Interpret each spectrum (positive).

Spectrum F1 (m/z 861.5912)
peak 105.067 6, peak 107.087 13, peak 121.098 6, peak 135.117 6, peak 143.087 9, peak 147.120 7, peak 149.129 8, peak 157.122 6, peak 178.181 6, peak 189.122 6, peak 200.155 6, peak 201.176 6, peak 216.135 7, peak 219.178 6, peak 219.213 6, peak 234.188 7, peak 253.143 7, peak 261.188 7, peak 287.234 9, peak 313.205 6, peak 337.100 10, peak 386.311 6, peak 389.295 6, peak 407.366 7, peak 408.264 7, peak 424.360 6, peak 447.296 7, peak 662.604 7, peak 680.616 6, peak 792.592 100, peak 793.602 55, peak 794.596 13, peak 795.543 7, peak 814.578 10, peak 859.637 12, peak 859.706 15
Best ion formula, uncertain: C46H85O14+. Observed at 721 s.
Assigned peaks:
- 795.543 C41H79O14+ (C5H6 lost)
- 447.296 C23H43O8+
- 407.366 C30H47+
- 253.143 C14H21O4+
- 157.122 C9H17O2+
- 135.117 C10H15+

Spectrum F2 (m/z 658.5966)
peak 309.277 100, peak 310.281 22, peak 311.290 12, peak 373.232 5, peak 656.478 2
Best ion formula, uncertain: C39H80NO6+. Observed at 727 s.
Possible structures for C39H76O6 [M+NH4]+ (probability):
- CCCCCCCCC=CCCCCCCCC(=O)OCCOCCOCCOCCOCCCCCCCCCCCCC (in silico), p=0.15
- something else, p=0.85
Assigned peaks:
- 309.277 C20H37O2+

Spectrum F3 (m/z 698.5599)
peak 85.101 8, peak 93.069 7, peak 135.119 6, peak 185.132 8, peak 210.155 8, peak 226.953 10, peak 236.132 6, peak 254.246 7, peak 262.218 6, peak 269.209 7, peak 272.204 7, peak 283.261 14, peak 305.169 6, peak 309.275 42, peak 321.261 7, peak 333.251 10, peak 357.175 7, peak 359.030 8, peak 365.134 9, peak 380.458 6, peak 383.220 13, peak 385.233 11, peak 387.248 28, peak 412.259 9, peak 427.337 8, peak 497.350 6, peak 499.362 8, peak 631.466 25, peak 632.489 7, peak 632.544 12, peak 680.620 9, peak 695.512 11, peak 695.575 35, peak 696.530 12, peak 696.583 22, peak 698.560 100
By mass alone: 93.069 C7H9+, 85.101 C6H13+. Observed at 742 s.

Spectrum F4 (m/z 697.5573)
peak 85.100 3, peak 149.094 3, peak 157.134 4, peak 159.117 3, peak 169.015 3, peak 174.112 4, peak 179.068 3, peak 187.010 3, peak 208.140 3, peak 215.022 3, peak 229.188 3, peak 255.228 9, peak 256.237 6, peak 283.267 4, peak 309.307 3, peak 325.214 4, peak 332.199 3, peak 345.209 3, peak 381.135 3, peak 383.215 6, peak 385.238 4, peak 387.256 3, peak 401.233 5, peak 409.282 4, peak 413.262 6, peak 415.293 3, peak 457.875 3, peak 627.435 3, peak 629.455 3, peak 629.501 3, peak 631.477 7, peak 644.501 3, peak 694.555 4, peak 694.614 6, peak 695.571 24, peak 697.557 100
By mass alone: 174.112 C8H16NO3+, 159.117 C12H15+, 85.100 C6H13+. Observed at 740 s.

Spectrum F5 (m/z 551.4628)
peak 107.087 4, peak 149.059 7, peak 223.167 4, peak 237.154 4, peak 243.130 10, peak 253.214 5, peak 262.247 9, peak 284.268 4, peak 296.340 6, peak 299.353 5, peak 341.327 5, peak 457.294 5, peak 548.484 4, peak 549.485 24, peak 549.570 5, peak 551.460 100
Best ion formula, uncertain: C32H64NaO5+. Another ion of the same compound would help confirm this. Observed at 746 s.

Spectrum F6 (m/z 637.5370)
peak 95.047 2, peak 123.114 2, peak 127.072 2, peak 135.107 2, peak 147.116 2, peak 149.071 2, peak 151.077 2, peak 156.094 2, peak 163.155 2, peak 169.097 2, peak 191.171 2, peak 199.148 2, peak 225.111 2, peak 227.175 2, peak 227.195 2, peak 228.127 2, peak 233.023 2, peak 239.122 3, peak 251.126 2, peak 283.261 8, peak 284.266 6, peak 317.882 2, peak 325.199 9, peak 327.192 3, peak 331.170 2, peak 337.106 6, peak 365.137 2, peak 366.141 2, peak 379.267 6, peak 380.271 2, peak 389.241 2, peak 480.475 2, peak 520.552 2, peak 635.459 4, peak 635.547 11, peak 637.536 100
Best ion formula, uncertain: C39H73O6+. A better scan would help confirm this. Observed at 740 s.

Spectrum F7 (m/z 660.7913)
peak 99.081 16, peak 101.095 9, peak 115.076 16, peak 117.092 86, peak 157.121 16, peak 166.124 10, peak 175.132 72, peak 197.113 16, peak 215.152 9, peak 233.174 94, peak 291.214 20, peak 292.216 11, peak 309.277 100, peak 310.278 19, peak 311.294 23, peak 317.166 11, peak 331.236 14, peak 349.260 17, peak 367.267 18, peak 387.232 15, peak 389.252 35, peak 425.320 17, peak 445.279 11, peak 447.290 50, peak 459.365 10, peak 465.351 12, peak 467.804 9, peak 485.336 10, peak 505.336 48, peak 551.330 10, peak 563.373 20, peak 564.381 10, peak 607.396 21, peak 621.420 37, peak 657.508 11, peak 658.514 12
By mass alone: 117.092 C6H13O2+, 115.076 C6H11O2+, 99.081 C6H11O+. Observed at 754 s.

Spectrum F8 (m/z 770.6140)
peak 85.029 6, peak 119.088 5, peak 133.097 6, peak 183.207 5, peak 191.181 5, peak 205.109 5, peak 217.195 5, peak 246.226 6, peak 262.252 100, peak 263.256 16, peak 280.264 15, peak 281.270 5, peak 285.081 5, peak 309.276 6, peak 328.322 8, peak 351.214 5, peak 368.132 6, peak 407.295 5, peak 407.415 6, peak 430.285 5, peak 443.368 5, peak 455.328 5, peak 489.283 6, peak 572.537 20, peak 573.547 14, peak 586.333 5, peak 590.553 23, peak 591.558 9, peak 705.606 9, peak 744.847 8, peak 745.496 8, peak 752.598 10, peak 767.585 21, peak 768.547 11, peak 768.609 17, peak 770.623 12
Ion C44H84NO9+, likely [M+H]+ of C44H83NO9; structure open. Class: Sphingolipids. Observed at 715 s.
Assigned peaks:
- 752.598 C44H82NO8+ (H2O lost)
- 572.537 C38H70NO2+ (C6H14O7 lost)
- 407.295 C28H39O2+
- 351.214 C20H31O5+
- 262.252 C18H32N+
- 217.195 C16H25+
- 85.029 C4H5O2+

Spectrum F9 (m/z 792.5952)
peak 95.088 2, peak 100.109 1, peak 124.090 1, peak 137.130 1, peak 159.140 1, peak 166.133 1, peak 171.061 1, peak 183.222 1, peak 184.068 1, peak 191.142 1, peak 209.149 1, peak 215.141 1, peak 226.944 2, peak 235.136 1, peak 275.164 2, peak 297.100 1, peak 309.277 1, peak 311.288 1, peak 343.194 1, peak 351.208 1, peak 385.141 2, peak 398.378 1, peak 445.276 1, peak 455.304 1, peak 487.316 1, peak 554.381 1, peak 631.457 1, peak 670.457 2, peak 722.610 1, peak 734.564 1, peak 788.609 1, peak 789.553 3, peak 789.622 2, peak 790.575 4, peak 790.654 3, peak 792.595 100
Composition C44H83NNaO9+; not identified further. Another ion of the same compound would help confirm this. Observed at 730 s.

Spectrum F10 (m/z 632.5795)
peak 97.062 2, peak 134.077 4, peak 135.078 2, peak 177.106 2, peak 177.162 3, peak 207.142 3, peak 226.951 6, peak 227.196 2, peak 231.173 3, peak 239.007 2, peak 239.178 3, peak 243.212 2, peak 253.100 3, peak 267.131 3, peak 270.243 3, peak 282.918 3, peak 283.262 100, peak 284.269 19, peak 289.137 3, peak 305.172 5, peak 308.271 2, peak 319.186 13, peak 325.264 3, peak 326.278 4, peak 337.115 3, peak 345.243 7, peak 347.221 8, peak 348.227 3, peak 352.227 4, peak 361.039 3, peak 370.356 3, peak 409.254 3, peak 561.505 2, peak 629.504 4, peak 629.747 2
Tentatively CCCCCCCCCCCCCCCC(=O)OCCOCCOCCOCCOCCCCCCCCCCCCC or a related isomer (C37H74O6, [M+NH4]+). Class: Fatty Acyls. A better scan would help confirm this. Observed at 746 s.
Possible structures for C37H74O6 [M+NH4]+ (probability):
- CCCCCCCCCCCCCCCC(=O)OCCOCCOCCOCCOCCCCCCCCCCCCC, p=0.36
- something else, p=0.64
Assigned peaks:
- 283.262 C18H35O2+

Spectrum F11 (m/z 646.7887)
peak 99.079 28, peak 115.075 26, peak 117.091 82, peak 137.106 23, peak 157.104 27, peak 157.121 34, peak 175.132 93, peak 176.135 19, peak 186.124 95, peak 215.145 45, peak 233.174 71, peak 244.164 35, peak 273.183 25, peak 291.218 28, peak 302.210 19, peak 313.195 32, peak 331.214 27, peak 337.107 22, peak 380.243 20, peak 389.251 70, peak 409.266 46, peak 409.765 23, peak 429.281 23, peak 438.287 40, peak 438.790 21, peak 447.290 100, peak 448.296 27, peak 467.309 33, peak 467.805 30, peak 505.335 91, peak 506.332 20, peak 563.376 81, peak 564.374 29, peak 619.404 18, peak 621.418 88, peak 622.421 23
By mass alone: 117.091 C6H13O2+, 115.075 C6H11O2+. Observed at 716 s.

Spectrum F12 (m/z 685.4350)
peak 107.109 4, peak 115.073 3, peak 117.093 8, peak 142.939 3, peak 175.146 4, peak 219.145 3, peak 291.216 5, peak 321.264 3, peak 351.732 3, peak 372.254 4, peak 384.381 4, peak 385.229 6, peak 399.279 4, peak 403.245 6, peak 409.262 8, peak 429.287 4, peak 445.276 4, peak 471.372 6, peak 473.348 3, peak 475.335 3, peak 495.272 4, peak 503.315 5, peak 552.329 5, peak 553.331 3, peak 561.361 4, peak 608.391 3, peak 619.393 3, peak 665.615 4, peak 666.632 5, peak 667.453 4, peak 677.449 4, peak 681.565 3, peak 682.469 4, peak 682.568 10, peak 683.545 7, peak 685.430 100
Composition C42H63NaO4P+; not identified further. Another ion of the same compound would help confirm this. Observed at 754 s.

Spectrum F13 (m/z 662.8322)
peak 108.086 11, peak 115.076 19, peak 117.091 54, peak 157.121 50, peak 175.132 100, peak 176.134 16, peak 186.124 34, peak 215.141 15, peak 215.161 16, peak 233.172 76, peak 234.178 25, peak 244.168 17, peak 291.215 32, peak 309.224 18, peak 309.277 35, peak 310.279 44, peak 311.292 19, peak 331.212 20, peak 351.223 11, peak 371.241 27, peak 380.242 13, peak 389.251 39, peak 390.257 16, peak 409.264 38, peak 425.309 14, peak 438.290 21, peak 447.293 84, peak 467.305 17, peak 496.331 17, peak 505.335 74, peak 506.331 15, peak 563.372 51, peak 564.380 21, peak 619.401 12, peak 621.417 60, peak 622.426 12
By mass alone: 117.091 C6H13O2+. Observed at 741 s.

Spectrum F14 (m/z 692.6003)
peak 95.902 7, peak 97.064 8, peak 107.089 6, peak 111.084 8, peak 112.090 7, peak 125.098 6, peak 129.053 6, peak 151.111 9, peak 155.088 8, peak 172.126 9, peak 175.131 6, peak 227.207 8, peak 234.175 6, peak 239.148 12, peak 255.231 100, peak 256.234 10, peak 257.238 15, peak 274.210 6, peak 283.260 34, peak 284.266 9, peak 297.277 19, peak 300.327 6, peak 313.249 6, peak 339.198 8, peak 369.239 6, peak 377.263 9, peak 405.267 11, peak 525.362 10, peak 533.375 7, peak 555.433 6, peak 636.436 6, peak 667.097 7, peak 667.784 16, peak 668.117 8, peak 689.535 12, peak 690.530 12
By mass alone: 151.111 C10H15O+. Observed at 733 s.

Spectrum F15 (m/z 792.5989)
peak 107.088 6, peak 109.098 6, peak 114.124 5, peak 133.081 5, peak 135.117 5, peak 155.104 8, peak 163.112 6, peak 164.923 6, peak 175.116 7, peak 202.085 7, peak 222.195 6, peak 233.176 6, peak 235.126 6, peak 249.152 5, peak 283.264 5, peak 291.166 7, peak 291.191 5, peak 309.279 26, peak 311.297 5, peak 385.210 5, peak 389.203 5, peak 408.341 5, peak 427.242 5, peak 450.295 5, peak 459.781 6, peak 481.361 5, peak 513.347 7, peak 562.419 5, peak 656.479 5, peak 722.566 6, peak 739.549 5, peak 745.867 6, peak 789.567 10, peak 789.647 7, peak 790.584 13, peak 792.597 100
By mass alone: 163.112 C11H15O+, 135.117 C10H15+. Observed at 714 s.

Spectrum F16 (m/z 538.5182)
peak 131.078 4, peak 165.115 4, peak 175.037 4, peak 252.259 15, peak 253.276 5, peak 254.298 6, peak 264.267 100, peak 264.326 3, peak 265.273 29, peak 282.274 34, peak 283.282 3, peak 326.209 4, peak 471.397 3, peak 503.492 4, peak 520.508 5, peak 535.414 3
Probably Cer 34:1;O2, C34H67NO3, as [M+H]+. A better scan would help confirm this. Observed at 750 s.
Assigned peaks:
- 520.508 C34H66NO2+ (H2O lost)
- 264.267 C18H34N+

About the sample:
Organism or sample type: Homo sapiens
Instrument: maXis
Study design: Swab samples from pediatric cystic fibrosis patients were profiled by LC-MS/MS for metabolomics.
Method: maXis LC-MS/MS
Clinical group: pediatric cystic fibrosis
Project: Pediatric CF samples
Tags: Cystic fibrosis, pediatric
